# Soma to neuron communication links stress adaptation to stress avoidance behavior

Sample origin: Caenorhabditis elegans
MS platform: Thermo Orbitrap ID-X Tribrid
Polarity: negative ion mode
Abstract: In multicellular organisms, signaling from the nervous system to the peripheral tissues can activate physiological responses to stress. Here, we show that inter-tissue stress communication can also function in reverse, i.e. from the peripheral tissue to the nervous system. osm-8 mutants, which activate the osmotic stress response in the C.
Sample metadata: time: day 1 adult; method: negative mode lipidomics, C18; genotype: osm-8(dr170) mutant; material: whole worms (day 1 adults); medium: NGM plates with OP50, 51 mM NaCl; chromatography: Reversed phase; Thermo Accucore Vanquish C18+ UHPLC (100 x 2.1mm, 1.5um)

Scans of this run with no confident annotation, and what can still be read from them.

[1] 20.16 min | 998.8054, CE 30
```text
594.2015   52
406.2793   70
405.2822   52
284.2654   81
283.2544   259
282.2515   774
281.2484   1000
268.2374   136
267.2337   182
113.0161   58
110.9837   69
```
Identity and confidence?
Likely formula C58H112NO9P ([M-H]-, ion C58H111NO9P-). The selected precursor is its M+2 isotope peak. Estimated probability 0.71. The spectrum may be mixed.

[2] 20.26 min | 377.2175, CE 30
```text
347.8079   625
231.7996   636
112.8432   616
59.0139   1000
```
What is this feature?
Ion formula probably C18H33O8-. Some main peaks are unassigned, so the spectrum may be mixed. The spectrum may be mixed.

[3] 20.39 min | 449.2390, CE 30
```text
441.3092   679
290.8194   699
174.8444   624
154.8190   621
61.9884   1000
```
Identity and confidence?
Ion formula probably C21H37O10-. Another ion of the same compound would help confirm this. Some main peaks are unassigned, so the spectrum may be mixed. The spectrum may be mixed.

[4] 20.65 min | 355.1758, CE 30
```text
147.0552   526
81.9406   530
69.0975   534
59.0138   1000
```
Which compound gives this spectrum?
Ion formula probably C18H27O7-. Another ion of the same compound would help confirm this. Some main peaks are unassigned, so the spectrum may be mixed. The spectrum may be mixed.

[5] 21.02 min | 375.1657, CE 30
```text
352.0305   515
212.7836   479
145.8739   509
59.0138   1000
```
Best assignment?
Ion formula probably C17H27O9-. This scan alone may not settle the call. Some main peaks are unassigned, so the spectrum may be mixed. The spectrum may be mixed.

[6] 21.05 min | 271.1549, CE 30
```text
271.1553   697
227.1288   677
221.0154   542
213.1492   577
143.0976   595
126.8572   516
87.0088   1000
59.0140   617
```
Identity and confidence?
Ion formula probably C14H23O5-. This scan alone may not settle the call. Estimated probability 0.75. The spectrum may be mixed.
Peak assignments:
  59.0140 = C2H3O2-
  87.0088 = C3H3O3-
  213.1492 = C12H21O3-
  227.1288 = C12H19O4-
  271.1553 = C14H23O5- precursor

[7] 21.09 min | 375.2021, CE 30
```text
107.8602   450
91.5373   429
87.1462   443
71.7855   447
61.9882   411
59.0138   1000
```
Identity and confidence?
Ion formula probably C18H31O8-. Some main peaks are unassigned, so the spectrum may be mixed. The spectrum may be mixed.

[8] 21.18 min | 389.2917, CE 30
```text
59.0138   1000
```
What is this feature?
Ion formula probably C21H41O6-. This scan alone may not settle the call. Estimated probability 0.89. The spectrum may be mixed.
Peak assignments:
  59.0138 = C2H3O2-

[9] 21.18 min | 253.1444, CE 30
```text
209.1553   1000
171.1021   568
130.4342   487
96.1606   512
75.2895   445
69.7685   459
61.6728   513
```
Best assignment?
Likely formula C14H22O4 ([M-H]-, ion C14H21O4-). The spectrum may be mixed.

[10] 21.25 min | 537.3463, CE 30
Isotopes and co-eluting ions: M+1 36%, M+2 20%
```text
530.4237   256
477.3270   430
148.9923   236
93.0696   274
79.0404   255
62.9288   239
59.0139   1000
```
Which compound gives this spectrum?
Precursor loses C2H4O2 to 477.3270. Ranked ion formulas (unconfirmed): C27H55O6P2-, score 0.28. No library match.

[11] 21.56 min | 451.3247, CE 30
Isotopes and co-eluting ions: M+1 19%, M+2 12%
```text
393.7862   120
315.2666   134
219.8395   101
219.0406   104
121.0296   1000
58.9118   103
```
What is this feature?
Ranked ion formulas (unconfirmed): C27H47O3S-, score 0.13. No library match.

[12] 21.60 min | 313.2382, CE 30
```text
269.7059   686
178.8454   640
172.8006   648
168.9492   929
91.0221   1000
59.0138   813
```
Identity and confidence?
Ion formula probably C18H33O4-. Another ion of the same compound would help confirm this. Some main peaks are unassigned, so the spectrum may be mixed. The spectrum may be mixed.

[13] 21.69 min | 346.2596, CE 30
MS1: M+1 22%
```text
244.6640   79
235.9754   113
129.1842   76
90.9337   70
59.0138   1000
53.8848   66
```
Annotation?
Composition C18H36NO5-; not identified further. Estimated probability 0.93.
Peak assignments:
  59.0138 = C2H3O2-

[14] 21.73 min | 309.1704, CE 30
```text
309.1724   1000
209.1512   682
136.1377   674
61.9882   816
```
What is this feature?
Ion formula probably C17H25O5-. The spectrum may be mixed.

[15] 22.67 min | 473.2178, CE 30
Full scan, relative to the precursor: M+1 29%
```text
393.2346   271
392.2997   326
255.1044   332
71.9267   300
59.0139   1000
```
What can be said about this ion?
Ion formula probably C26H33O8-.

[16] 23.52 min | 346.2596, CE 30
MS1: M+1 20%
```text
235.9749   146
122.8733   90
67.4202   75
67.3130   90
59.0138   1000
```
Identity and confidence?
Composition C18H36NO5-; not identified further. Estimated probability 0.96.
Peak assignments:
  59.0138 = C2H3O2-

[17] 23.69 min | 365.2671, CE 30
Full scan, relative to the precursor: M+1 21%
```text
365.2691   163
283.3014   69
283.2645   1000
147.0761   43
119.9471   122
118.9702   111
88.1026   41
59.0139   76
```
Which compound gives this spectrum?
Ion formula probably C20H38NaO4-. Another ion of the same compound would help confirm this. Estimated probability 0.73.
Peak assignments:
  59.0139 = C2H3O2-
  283.2645 = C18H35O2-
  365.2691 = C20H38NaO4- precursor

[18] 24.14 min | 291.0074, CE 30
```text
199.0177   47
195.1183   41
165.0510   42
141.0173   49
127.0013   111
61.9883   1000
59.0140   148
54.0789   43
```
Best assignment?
Ranked ion formulas (unconfirmed): C12H7N2O5S-, score 0.46. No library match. The spectrum may be mixed.

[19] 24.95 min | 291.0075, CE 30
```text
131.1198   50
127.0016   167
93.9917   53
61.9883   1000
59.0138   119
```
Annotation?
Ranked ion formulas (unconfirmed): C12H7N2O5S-, score 0.29. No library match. The spectrum may be mixed.
